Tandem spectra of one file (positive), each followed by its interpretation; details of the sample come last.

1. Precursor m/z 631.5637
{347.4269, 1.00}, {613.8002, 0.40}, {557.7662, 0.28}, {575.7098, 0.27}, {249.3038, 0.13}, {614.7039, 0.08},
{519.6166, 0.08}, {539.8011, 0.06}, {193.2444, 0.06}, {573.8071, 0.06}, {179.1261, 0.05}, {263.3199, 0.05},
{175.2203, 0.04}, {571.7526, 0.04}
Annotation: Ion formula C41H75O4+; adduct and structure open. This scan alone may not settle the call. tR 55.0 min.

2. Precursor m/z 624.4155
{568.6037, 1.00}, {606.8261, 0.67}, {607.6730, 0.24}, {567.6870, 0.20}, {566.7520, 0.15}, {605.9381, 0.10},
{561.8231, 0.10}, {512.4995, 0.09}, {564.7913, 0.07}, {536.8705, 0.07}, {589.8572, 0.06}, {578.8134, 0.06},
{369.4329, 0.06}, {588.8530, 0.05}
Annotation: Tentative composition C38H59NO4P+. Another ion of the same compound would help confirm this. tR 55.0 min.

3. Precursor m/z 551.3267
{439.2030, 1.00} [C26H32O4P+ (C8H16 lost)], {495.2650, 0.72} [C30H40O4P+ (C4H8 lost)], {383.1400, 0.29} [C22H24O4P+ (C12H24 lost)], {551.3297, 0.07} [precursor], {327.0776, 0.04}
Annotation: [M+H]+ of C34H47O4P; a weak lead is bis(2,4-ditert-butylphenyl) phenyl phosphate, CC(C)(C)c1ccc(OP(=O)(Oc2ccccc2)Oc2ccc(C(C)(C)C)cc2C(C)(C)C)c(C(C)(C)C)c1 or something close to it. Class: Organic phosphoric acids and derivatives. Estimated probability 0.52. tR 55.0 min.
Structure candidates for C34H47O4P [M+H]+, most likely first: bis(2,4-ditert-butylphenyl) phenyl phosphate, CC(C)(C)c1ccc(OP(=O)(Oc2ccccc2)Oc2ccc(C(C)(C)C)cc2C(C)(C)C)c(C(C)(C)C)c1 (34%) | none of these (66%)

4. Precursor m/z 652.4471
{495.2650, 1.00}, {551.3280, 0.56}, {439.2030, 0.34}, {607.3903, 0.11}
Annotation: Mass differences fit C2H7N to 607.3903. Tentative formulas, best first: C40H63NO4P+ (score 0.08, explains 100%). tR 55.0 min.

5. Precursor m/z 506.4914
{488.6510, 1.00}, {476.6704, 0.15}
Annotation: Ion formula C33H64NO2+; adduct and structure open. This scan alone may not settle the call. Some main peaks are unassigned, so the spectrum may be mixed. tR 55.1 min.

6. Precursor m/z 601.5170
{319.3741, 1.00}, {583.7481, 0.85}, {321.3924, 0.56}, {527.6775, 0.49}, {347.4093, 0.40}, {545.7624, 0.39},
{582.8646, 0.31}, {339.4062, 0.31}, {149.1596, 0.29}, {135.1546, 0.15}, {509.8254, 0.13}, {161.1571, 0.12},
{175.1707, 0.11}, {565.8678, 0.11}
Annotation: Tentative composition C39H69O4+. This scan alone may not settle the call. tR 55.1 min.

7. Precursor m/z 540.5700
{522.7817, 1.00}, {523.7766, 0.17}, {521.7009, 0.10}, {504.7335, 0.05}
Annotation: Tentative composition C35H74NO2+. tR 55.2 min.

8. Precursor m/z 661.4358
{203.1427, 1.00} [C14H19O+], {605.3743, 0.20} [C38H54O4P+ (C4H8 lost)], {549.3116, 0.17} [C34H46O4P+ (C8H16 lost)], {661.4369, 0.07} [precursor], {135.0803, 0.04} [C9H11O+]
Annotation: Tentative composition C42H62O4P+. Estimated probability 0.66. tR 55.2 min.
Structure candidates for C42H61O4P [M+H]+, most likely first: Cc1cc(CCCOp2oc3c(C(C)(C)C)cc(C(C)(C)C)cc3c3cc(C(C)(C)C)cc(C(C)(C)C)c3o2)cc(C(C)(C)C)c1O (43%) | none of these (57%)

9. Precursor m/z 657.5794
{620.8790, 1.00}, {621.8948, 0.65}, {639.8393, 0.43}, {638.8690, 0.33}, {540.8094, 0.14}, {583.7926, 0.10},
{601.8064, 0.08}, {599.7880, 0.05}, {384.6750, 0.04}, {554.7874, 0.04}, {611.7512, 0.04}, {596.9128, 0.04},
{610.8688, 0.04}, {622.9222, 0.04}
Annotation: Tentative composition C43H77O4+. This scan alone may not settle the call. Some main peaks are unassigned, so the spectrum may be mixed. tR 55.2 min.

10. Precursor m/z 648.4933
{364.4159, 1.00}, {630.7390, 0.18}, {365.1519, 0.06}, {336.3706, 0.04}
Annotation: Ion formula C35H71NO7P+; adduct and structure open. This scan alone may not settle the call. tR 55.2 min.

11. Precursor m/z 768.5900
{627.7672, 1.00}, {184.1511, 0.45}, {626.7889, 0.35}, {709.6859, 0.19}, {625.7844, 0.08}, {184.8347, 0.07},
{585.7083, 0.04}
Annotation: Tentative composition C44H83NO7P+. Some main peaks are unassigned, so the spectrum may be mixed. tR 55.4 min.

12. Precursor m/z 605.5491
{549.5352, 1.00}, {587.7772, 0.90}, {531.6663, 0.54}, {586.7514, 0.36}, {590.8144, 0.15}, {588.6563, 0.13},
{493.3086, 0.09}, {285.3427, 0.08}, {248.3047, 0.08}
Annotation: Ion formula C39H73O4+; adduct and structure open. This scan alone may not settle the call. tR 55.5 min.

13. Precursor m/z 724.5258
{390.4093, 1.00} [C27H52N+], {706.7599, 0.15}, {391.0746, 0.08}, {388.4514, 0.07}, {583.7034, 0.04}, {364.4108, 0.04}
Annotation: Ion formula C41H75NO7P+; adduct and structure open. Class: Glycerophospholipids. This scan alone may not settle the call. Estimated probability 0.97. tR 55.6 min.

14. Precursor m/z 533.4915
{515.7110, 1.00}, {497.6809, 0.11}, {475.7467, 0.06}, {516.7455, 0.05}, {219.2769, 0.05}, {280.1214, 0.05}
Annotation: Ion formula C35H65O3+; adduct and structure open. This scan alone may not settle the call. Some main peaks are unassigned, so the spectrum may be mixed. tR 55.7 min.

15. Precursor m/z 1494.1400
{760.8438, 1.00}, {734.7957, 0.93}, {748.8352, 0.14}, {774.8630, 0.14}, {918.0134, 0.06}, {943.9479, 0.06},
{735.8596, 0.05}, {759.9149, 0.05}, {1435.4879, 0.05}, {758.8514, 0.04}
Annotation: Tentative composition C80H164N2NaO16P2+. Another ion of the same compound would help confirm this. Some main peaks are unassigned, so the spectrum may be mixed. tR 55.8 min.

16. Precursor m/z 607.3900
{495.2654, 1.00} [C30H40O4P+ (C8H16 lost)], {439.2034, 0.36} [C26H32O4P+ (C12H24 lost)], {551.3285, 0.14} [C34H48O4P+ (C4H8 lost)], {383.1407, 0.06} [C22H24O4P+]
Annotation: Likely formula C38H55O4P ([M+H]+, ion C38H56O4P+). Class: Organic phosphoric acids and derivatives. Estimated probability 0.88. tR 56.0 min.
Structure candidates for C38H55O4P [M+H]+, most likely first: CC(C)(C)c1ccc(OP(=O)(Oc2ccc(C(C)(C)C)cc2C(C)(C)C)Oc2ccc(C(C)(C)C)cc2C(C)(C)C)cc1 (in silico) (16%) | (2-tert-butylphenyl) bis(2,4-ditert-butylphenyl) phosphate, CC(C)(C)c1ccc(OP(=O)(Oc2ccccc2C(C)(C)C)Oc2ccc(C(C)(C)C)cc2C(C)(C)C)c(C(C)(C)C)c1 (4%) | none of these (80%)

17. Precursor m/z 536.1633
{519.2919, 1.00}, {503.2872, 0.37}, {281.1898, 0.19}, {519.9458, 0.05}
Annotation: Likely siloxane background ion. This scan alone may not settle the call. Estimated probability 0.93. tR 56.1 min.

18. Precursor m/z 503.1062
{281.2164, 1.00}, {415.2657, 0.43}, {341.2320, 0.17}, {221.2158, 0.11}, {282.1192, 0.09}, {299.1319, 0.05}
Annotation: Likely siloxane background ion. This scan alone may not settle the call. Estimated probability 0.93. tR 56.1 min.

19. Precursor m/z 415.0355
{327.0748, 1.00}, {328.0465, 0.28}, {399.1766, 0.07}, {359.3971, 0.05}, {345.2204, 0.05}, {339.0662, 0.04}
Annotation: Likely inorganic or metal-containing ion. This scan alone may not settle the call. Estimated probability 0.78. tR 56.2 min.

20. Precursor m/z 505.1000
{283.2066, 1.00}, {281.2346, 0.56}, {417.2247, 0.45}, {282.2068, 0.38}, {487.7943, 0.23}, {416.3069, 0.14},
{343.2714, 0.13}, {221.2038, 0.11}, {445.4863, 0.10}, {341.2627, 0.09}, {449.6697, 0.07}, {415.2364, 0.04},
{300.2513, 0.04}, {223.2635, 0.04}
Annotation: Likely siloxane background ion. This scan alone may not settle the call. Estimated probability 0.93. tR 56.2 min.

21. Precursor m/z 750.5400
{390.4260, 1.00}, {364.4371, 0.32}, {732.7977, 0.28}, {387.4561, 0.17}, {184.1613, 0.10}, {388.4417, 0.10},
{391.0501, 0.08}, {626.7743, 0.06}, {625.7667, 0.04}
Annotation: Ion formula C43H77NO7P+; adduct and structure open. This scan alone may not settle the call. Some main peaks are unassigned, so the spectrum may be mixed. tR 56.4 min.

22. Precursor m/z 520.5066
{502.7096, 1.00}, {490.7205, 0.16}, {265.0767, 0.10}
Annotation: Ion formula C34H66NO2+; adduct and structure open. This scan alone may not settle the call. Some main peaks are unassigned, so the spectrum may be mixed. tR 56.6 min.

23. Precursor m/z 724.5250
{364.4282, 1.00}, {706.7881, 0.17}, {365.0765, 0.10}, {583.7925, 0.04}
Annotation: Tentative composition C41H75NO7P+. Some main peaks are unassigned, so the spectrum may be mixed. tR 56.6 min.

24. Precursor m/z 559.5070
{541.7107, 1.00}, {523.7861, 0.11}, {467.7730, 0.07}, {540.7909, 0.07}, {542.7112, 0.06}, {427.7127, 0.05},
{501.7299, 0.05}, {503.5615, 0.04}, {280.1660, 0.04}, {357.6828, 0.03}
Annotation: Ion formula C37H67O3+; adduct and structure open. Another ion of the same compound would help confirm this. Some main peaks are unassigned, so the spectrum may be mixed. tR 56.6 min.

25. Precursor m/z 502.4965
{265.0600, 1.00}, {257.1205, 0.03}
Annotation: Ion formula C34H64NO+; adduct and structure open. Another ion of the same compound would help confirm this. tR 56.6 min.

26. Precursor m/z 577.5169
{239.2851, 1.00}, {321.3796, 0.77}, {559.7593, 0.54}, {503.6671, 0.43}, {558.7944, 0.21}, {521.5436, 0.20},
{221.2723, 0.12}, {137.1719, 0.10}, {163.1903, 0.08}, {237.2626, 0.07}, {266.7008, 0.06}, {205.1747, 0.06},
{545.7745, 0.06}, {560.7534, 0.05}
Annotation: Ion formula C37H69O4+; adduct and structure open. This scan alone may not settle the call. tR 56.6 min.

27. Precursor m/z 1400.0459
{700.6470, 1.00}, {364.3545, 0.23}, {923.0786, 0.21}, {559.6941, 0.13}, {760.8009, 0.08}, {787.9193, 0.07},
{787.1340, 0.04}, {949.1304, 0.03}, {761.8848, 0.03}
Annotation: Tentative composition C78H149N2O14P2+. Another ion of the same compound would help confirm this. Some main peaks are unassigned, so the spectrum may be mixed. tR 56.7 min.

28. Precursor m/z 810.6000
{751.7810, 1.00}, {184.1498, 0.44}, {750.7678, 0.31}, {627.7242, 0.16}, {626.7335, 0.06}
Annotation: Tentative composition C46H85NO8P+. Some main peaks are unassigned, so the spectrum may be mixed. tR 56.7 min.

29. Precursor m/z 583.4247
{471.3015, 1.00} [C29H44O3P+ (C8H16 lost)], {415.2391, 0.20} [C25H36O3P+ (C12H24 lost)], {527.3635, 0.16} [C33H52O3P+ (C4H8 lost)]
Annotation: Likely formula C37H59O3P ([M+H]+, ion C37H60O3P+). Class: Benzene and substituted derivatives. Estimated probability 0.83. tR 56.7 min.
Structure candidates for C37H59O3P [M+H]+, most likely first: CCCCC(CC)COP1Oc2c(cc(C(C)(C)C)cc2C(C)(C)C)Cc2cc(C(C)(C)C)cc(C(C)(C)C)c2O1 (10%) | CCCCCCCCOP1Oc2c(cc(C(C)(C)C)cc2C(C)(C)C)Cc2cc(C(C)(C)C)cc(C(C)(C)C)c2O1 (10%) | CCCCCCCCOc1c(C(C)(C)C)cc(C(C)(C)C)c2c1Cc1cc(C(C)(C)C)cc(C(C)(C)C)c1OPO2 (3%) | none of these (77%)

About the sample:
Organism or sample type: Homo sapiens
MS platform: LTQ Orbitrap Velos
Method: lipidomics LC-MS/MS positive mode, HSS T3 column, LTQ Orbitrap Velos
Treatment: mock infection
Time: 24 h
Material: primary human airway epithelial cells
Project: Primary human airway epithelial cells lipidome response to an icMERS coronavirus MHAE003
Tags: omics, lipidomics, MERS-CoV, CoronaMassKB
